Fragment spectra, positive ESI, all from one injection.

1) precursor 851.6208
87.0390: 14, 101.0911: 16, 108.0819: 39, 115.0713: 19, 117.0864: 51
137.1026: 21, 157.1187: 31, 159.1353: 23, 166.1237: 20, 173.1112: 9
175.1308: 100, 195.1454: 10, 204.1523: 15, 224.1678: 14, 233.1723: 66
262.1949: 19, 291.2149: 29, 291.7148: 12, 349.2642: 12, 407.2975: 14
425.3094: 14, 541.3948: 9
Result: By mass alone: 166.1237 C10H16NO+, 108.0819 C7H10N+. Formula: undetermined. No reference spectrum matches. Elutes at 6.7 min.

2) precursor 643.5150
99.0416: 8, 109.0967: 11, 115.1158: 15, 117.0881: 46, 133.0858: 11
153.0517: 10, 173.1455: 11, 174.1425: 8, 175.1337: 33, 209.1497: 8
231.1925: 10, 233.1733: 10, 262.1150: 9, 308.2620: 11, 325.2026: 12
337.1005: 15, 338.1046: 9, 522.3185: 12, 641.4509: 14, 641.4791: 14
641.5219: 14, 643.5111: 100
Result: Ion formula probably C36H69N2O7+. What was isolated is the M+2 isotope of that ion. Elutes at 6.6 min.

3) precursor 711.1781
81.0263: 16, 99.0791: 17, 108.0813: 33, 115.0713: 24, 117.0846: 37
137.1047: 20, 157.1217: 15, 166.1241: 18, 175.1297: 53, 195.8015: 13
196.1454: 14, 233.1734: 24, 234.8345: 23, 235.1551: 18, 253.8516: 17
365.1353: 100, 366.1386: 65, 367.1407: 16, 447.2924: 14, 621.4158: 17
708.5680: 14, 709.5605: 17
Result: By mass alone: 108.0813 C7H10N+. Formula: undetermined. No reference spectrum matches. Elutes at 7.1 min.

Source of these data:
Organism or sample type: Homo sapiens
MS platform: maXis
Study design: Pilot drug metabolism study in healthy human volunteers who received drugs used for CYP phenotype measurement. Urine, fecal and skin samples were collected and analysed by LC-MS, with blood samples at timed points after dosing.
Clinical group: healthy
Material: skin
Dataset: DrugMetabolism
